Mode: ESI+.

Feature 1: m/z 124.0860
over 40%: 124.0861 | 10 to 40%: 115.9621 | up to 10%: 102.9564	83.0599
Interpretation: Composition C6H10N3+; not identified further. A better scan would help confirm this. Elutes at 540 s.

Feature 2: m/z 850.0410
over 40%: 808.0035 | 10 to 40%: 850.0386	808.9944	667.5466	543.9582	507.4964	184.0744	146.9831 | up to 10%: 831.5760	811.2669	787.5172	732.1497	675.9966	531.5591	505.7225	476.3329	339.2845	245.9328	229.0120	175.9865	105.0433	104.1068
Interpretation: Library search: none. Formula: undetermined. By mass alone: 104.1068 C5H14NO+. Elutes at 543 s.

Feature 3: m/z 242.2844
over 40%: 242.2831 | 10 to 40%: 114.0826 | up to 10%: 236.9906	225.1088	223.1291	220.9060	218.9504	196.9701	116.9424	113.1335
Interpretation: Ion formula probably C16H36N+. Elutes at 613 s.

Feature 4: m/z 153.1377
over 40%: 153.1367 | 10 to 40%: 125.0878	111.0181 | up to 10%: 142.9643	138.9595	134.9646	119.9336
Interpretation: Ion formula probably C9H17N2+. A better scan would help confirm this. Elutes at 565 s.

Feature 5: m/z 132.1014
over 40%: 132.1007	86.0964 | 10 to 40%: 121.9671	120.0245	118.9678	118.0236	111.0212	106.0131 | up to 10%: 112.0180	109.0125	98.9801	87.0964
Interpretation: Composition C6H14NO2+; not identified further. A better scan would help confirm this. Elutes at 551 s.

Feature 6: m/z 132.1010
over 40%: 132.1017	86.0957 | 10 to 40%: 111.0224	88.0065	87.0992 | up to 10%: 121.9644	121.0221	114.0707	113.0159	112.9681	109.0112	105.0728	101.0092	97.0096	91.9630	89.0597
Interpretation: Ion C6H14NO2+, likely [M+H]+ of C6H13NO2; structure open. Likely class: Carboxylic acids and derivatives. A better scan would help confirm this. Elutes at 586 s.
Candidates for C6H13NO2 [M+H]+, with the chance of each: Leucine, CC(C)CC(N)C(=O)O, p=17%; Isoleucine, CCC(C)C(N)C(=O)O, p=4%; not listed, p=79%
Fragment ions: 86.0957: C5H12N+ (loss of CH2O2); 89.0597: C4H9O2+ (loss of C2H5N); 132.1017: precursor

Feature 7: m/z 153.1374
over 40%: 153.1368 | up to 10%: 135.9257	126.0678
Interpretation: Ion formula probably C9H17N2+. A better scan would help confirm this. Elutes at 600 s.

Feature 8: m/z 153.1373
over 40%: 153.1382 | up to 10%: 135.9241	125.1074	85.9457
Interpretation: Ion formula probably C9H17N2+. A better scan would help confirm this. Elutes at 633 s.

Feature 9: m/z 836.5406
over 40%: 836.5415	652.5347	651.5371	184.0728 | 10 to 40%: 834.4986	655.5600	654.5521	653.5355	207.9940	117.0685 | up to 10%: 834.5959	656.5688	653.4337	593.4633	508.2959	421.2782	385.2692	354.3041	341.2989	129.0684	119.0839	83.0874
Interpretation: Composition C46H79NO10P+; not identified further. Likely class: Glycerophospholipids. Elutes at 625 s.
Fragment ions: 117.0685: C9H9+; 119.0839: C9H11+; 129.0684: C10H9+; 184.0728: C5H15NO4P+; 655.5600: C43H75O4+; 836.5415: precursor

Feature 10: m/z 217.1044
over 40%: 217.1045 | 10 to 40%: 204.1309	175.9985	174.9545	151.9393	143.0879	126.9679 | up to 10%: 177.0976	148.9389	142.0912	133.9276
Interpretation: Likely inorganic or metal-containing ion. A better scan would help confirm this. Elutes at 543 s.

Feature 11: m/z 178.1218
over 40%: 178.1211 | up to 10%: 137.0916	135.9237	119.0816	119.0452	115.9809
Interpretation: Ion formula probably C11H16NO+. Elutes at 553 s.

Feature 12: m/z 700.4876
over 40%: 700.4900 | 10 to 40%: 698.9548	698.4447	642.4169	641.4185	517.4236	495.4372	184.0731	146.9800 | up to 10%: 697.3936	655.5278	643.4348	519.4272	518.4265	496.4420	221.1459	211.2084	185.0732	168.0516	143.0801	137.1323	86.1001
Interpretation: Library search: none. Formula: undetermined. By mass alone: 143.0801 C6H11N2O2+, 137.1323 C10H17+. Elutes at 603 s.

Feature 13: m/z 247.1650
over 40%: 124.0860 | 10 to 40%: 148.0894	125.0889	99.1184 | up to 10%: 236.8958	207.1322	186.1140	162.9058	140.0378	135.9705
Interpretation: Ion formula probably C12H19N6+. A better scan would help confirm this. Elutes at 618 s.
Fragment ions: 124.0860: C6H10N3+; 207.1322: C9H15N6+ (loss of C3H4)

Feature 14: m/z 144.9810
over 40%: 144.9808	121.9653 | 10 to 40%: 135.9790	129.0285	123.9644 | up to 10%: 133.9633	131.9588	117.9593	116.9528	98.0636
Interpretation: Likely inorganic or metal-containing ion. Elutes at 568 s.

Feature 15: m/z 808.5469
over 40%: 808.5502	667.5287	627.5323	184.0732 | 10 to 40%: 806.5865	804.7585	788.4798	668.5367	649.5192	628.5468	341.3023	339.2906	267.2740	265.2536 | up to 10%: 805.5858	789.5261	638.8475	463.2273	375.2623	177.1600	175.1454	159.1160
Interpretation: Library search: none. Formula: undetermined. Losses from the precursor: C2H8NO4P to 667.5287. By mass alone: 159.1160 C12H15+. Elutes at 550 s.

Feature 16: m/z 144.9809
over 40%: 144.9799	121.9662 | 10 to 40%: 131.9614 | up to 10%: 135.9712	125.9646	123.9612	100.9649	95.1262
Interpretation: Likely inorganic or metal-containing ion. Elutes at 600 s.

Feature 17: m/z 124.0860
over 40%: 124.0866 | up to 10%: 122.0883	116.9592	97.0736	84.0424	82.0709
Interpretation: Ion formula probably C6H10N3+. A better scan would help confirm this. Elutes at 605 s.

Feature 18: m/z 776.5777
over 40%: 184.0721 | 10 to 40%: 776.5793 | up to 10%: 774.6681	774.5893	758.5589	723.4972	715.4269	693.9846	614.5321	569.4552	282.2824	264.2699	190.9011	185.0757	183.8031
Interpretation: A weak lead: PC 34:1;O, C42H82NO9P, [M+H]+. Elutes at 578 s.
Fragment ions: 184.0721: C5H15NO4P+; 776.5793: precursor

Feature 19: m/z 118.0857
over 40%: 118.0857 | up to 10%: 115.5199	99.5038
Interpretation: Ion formula probably C5H12NO2+. A better scan would help confirm this. Elutes at 579 s.

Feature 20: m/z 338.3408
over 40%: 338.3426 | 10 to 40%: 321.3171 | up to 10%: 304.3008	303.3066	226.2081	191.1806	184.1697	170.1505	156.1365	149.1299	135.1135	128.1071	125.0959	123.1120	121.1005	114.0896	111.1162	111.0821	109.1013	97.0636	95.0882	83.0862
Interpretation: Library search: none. Formula: undetermined. By mass alone: 128.1071 C7H14NO+, 125.0959 C8H13O+, 121.1005 C9H13+, 111.1162 C8H15+, 109.1013 C8H13+. Elutes at 559 s.

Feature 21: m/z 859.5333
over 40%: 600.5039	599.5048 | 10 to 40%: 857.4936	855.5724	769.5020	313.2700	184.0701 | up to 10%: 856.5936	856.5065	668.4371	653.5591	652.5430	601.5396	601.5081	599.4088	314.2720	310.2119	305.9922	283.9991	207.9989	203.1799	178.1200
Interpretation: Ion formula probably C45H80O13P+. Elutes at 626 s.

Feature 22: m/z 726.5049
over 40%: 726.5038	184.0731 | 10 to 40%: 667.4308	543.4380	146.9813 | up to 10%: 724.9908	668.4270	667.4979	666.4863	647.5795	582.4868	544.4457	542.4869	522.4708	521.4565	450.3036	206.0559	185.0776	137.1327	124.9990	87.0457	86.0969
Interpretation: A weak lead: PC 32:4, C40H72NO8P, [M+H]+. A better scan would help confirm this. Elutes at 623 s.
Fragment ions: 86.0969: C5H12N+; 124.9990: C2H6O4P+; 543.4380: C35H59O4+; 582.4868: C38H64NO3+; 667.4308: C37H64O8P+ (loss of C3H9N); 667.4979: C39H72O6P+ (loss of CHNO2); 668.4270: C36H63NO8P+ (loss of C4H10); 726.5038: precursor

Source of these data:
Source: Mus musculus
Acquired on: maXis
Health: autism spectrum disorder model
Dataset: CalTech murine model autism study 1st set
